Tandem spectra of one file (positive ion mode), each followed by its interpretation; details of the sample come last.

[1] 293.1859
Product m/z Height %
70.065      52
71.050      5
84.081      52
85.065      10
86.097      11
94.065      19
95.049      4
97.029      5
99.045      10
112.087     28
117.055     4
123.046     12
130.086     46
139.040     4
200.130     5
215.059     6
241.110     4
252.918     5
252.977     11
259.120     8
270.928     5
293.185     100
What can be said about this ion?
Likely formula C16H24N2O3 ([M+H]+, ion C16H25N2O3+). It comes off at 0.6 min.
Peaks: 70.065 C4H8N+; 71.050 C4H7O+; 84.081 C5H10N+; 85.065 C5H9O+; 86.097 C5H12N+; 94.065 C6H8N+; 95.049 C6H7O+; 97.029 C5H5O2+; 99.045 C5H7O2+; 117.055 C5H9O3+; 130.086 C6H12NO2+; 139.040 C7H7O3+; 293.185 C16H25N2O3+ precursor

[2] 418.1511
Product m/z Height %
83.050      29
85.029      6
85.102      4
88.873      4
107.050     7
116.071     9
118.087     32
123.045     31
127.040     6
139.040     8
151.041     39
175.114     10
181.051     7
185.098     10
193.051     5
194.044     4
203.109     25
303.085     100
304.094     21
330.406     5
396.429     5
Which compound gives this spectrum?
Likely formula C21H23NO8 ([M+H]+, ion C21H24NO8+). It comes off at 1.4 min.
Peaks: 83.050 C5H7O+; 85.029 C4H5O2+; 85.102 C6H13+; 107.050 C7H7O+; 116.071 C5H10NO2+; 118.087 C5H12NO2+; 123.045 C7H7O2+; 127.040 C6H7O3+; 139.040 C7H7O3+; 193.051 C10H9O4+; 194.044 C9H8NO4+; 303.085 C16H15O6+
Chance of each structure for C21H23NO8 [M+H]+: O=C(O)C1CCCN1Cc1c(O)cc(O)c2c1OC(c1ccc(O)c(O)c1)C(O)C2 (in silico), p=0.14; other, p=0.86

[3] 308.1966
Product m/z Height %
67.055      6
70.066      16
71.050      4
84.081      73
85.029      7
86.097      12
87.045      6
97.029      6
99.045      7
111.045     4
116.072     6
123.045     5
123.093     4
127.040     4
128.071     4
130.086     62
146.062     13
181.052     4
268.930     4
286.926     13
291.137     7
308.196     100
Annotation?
Likely formula C16H25N3O3 ([M+H]+, ion C16H26N3O3+). It comes off at 0.6 min.
Peaks: 67.055 C5H7+; 70.066 C4H8N+; 71.050 C4H7O+; 84.081 C5H10N+; 85.029 C4H5O2+; 86.097 C5H12N+; 87.045 C4H7O2+; 97.029 C5H5O2+; 99.045 C5H7O2+; 111.045 C6H7O2+; 116.072 C5H10NO2+; 123.045 C7H7O2+; 123.093 C7H11N2+; 127.040 C6H7O3+; 128.071 C6H10NO2+; 130.086 C6H12NO2+; 308.196 C16H26N3O3+ precursor

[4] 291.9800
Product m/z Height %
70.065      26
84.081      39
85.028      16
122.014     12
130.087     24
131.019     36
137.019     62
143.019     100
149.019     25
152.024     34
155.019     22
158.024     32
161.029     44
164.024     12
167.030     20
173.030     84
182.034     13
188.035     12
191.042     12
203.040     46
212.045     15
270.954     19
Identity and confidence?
Fragments with one fitting formula: 85.028 C4H5O2+, 84.081 C5H10N+, 70.065 C4H8N+. It comes off at 0.2 min.

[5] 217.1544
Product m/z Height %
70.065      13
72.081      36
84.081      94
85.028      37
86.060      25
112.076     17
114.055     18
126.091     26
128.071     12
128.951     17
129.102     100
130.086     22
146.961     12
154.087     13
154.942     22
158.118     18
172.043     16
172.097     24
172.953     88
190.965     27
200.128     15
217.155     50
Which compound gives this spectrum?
[M+H]+ of C10H20N2O3; a weak lead is Lys-C4:0, CCCC(=O)NC(CCCCN)C(=O)O or something close to it. Likely class: Carboxylic acids and derivatives. It comes off at 0.4 min.
Peaks: 70.065 C4H8N+; 72.081 C4H10N+; 84.081 C5H10N+; 85.028 C4H5O2+; 86.060 C4H8NO+; 112.076 C6H10NO+; 114.055 C5H8NO2+; 126.091 C7H12NO+; 128.071 C6H10NO2+; 129.102 C6H13N2O+; 130.086 C6H12NO2+; 154.087 C8H12NO2+; 158.118 C8H16NO2+; 172.097 C8H14NO3+; 200.128 C10H18NO3+; 217.155 C10H21N2O3+ precursor
Chance of each structure for C10H20N2O3 [M+H]+: Lys-C4:0, CCCC(=O)NC(CCCCN)C(=O)O, p=0.29; other, p=0.71

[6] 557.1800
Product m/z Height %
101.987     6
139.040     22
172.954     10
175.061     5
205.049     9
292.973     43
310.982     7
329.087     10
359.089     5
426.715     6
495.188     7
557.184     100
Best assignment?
Tentative formulas, best first: C24H33N2O11S+ 0.09. It comes off at 1.3 min.

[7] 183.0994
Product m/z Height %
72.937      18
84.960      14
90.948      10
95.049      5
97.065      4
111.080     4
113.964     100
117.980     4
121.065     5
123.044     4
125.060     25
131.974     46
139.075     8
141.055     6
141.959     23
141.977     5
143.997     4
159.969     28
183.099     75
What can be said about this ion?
Likely inorganic or metal-containing ion. It comes off at 0.7 min.

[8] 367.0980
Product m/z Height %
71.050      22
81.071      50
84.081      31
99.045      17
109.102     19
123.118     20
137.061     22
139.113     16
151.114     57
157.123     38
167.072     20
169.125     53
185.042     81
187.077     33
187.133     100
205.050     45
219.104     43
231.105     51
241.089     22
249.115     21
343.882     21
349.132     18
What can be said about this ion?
Fragments with one fitting formula: 157.123 C9H17O2+, 139.113 C9H15O+, 123.118 C9H15+, 109.102 C8H13+, 84.081 C5H10N+, 81.071 C6H9+. It comes off at 1.5 min.

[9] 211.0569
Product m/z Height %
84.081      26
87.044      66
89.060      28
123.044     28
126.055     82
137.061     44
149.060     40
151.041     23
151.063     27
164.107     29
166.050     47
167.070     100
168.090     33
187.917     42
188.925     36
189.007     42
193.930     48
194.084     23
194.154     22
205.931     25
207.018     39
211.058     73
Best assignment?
Fragments with one fitting formula: 89.060 C4H9O2+, 87.044 C4H7O2+. It comes off at 0.5 min.

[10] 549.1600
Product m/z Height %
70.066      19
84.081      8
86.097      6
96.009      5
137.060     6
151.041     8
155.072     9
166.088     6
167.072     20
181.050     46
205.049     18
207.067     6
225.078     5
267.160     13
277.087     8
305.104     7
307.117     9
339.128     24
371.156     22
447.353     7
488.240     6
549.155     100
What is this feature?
Fragments with one fitting formula: 96.009 C4H2NO2+, 86.097 C5H12N+, 84.081 C5H10N+, 70.066 C4H8N+. It comes off at 2.2 min.

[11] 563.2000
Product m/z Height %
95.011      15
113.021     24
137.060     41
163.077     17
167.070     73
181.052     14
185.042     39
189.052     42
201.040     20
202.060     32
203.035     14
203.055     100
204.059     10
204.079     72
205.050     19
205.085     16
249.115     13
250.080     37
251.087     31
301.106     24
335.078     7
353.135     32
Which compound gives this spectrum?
No annotation. It comes off at 2.2 min.

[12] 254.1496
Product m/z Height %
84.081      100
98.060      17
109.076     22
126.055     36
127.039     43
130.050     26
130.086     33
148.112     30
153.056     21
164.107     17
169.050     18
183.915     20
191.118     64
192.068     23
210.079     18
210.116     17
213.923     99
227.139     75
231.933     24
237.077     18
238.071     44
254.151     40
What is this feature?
Tentative composition C12H20N3O3+. This ion alone may not settle the call. It comes off at 0.5 min.
Peaks: 84.081 C5H10N+; 98.060 C5H8NO+; 109.076 C6H9N2+; 126.055 C6H8NO2+; 127.039 C6H7O3+; 130.050 C5H8NO3+; 130.086 C6H12NO2+; 148.112 C10H14N+; 164.107 C10H14NO+; 191.118 C11H15N2O+; 227.139 C11H19N2O3+; 254.151 C12H20N3O3+ precursor

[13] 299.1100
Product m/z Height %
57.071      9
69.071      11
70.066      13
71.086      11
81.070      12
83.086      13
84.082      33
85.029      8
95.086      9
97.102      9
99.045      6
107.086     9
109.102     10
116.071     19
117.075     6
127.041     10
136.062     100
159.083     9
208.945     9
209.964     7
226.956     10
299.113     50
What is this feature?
Fragments with one fitting formula: 116.071 C5H10NO2+, 109.102 C8H13+, 107.086 C8H11+, 97.102 C7H13+, 95.086 C7H11+, 85.029 C4H5O2+, 84.082 C5H10N+, 83.086 C6H11+, 81.070 C6H9+, 71.086 C5H11+, 70.066 C4H8N+, 69.071 C5H9+, 57.071 C4H9+. It comes off at 0.8 min.

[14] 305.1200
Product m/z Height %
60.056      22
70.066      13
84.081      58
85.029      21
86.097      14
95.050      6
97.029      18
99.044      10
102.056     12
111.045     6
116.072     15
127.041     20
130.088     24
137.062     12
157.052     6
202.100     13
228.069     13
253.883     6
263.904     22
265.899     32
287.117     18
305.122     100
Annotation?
Fragments with one fitting formula: 116.072 C5H10NO2+, 111.045 C6H7O2+, 102.056 C4H8NO2+, 97.029 C5H5O2+, 86.097 C5H12N+, 85.029 C4H5O2+, 84.081 C5H10N+, 70.066 C4H8N+. It comes off at 0.6 min.

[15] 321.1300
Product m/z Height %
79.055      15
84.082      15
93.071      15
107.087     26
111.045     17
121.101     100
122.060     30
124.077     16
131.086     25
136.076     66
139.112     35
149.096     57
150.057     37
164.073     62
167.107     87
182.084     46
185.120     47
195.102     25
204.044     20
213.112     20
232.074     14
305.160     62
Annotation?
Fragments with one fitting formula: 131.086 C10H11+, 121.101 C9H13+, 111.045 C6H7O2+, 107.087 C8H11+, 93.071 C7H9+, 84.082 C5H10N+, 79.055 C6H7+. It comes off at 2.1 min.

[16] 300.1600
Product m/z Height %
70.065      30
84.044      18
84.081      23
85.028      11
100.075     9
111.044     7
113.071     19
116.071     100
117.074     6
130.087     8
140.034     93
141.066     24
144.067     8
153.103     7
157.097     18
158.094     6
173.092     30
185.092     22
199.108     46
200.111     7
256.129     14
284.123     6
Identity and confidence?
Fragments with one fitting formula: 140.034 C6H6NO3+, 116.071 C5H10NO2+, 113.071 C5H9N2O+, 85.028 C4H5O2+, 84.081 C5H10N+, 84.044 C4H6NO+, 70.065 C4H8N+. It comes off at 0.4 min.

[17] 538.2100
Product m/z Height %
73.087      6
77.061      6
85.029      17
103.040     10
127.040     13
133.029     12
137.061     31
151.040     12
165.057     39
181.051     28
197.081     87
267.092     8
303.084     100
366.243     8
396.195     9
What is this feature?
Composition C22H36NO14+; not identified further. A better scan would help confirm this. It comes off at 0.7 min.
Peaks: 77.061 C3H9O2+; 85.029 C4H5O2+; 103.040 C4H7O3+; 127.040 C6H7O3+; 133.029 C8H5O2+; 181.051 C9H9O4+; 197.081 C10H13O4+

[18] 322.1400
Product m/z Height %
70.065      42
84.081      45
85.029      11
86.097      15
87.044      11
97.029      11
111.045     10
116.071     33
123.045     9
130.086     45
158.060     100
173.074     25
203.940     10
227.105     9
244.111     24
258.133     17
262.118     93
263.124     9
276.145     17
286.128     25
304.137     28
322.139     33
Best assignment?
Losses from the precursor: C2H4O2 to 262.118. Fragments with one fitting formula: 123.045 C7H7O2+, 116.071 C5H10NO2+, 111.045 C6H7O2+, 87.044 C4H7O2+, 86.097 C5H12N+, 85.029 C4H5O2+, 84.081 C5H10N+, 70.065 C4H8N+. Tentative formulas, best first: C15H20N3O5+ 0.44. It comes off at 0.5 min.

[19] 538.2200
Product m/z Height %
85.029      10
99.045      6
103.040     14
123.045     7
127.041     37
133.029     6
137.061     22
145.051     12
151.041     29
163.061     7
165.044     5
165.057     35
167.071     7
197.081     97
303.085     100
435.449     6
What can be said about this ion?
Fragments with one fitting formula: 123.045 C7H7O2+, 85.029 C4H5O2+. It comes off at 0.8 min.

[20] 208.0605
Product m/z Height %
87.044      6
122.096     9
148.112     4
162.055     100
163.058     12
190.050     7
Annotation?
Likely formula C10H9NO4 ([M+H]+, ion C10H10NO4+). It comes off at 0.6 min.
Peaks: 87.044 C4H7O2+; 162.055 C9H8NO2+; 190.050 C10H8NO3+

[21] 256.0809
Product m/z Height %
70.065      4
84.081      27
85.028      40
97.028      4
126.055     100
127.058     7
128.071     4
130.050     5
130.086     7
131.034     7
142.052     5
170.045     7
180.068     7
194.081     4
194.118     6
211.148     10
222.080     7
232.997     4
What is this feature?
Fragments with one fitting formula: 130.050 C5H8NO3+, 85.028 C4H5O2+, 84.081 C5H10N+. Tentative formulas, best first: C11H14NO6+ 0.35. It comes off at 0.4 min.

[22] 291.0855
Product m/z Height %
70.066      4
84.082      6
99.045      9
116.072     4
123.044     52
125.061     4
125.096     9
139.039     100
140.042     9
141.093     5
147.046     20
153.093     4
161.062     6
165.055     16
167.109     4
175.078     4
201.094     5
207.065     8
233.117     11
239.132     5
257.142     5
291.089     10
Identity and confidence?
[M+H]+ of C15H14O6, probably epicatechin, Oc1cc(O)c2c(c1)OC(c1ccc(O)c(O)c1)C(O)C2. Likely class: Flavonoids. It comes off at 1.8 min.
Peaks: 99.045 C5H7O2+; 123.044 C7H7O2+; 139.039 C7H7O3+; 165.055 C9H9O3+; 207.065 C11H11O4+; 291.089 C15H15O6+ precursor
Chance of each structure for C15H14O6 [M+H]+: epicatechin, Oc1cc(O)c2c(c1)OC(c1ccc(O)c(O)c1)C(O)C2, p=0.75; Oc1cc(O)c(CC2OC2c2ccc(O)c(O)c2)c(O)c1, p=0.03; other, p=0.22

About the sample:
Sample origin: Homo sapiens
Mass spectrometer: Q Exactive
Preparation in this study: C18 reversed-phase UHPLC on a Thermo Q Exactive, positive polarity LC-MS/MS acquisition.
Run details: material: feces; method: C18 RP-UHPLC, positive mode, Q Exactive
Data set: ONR HumanStudy
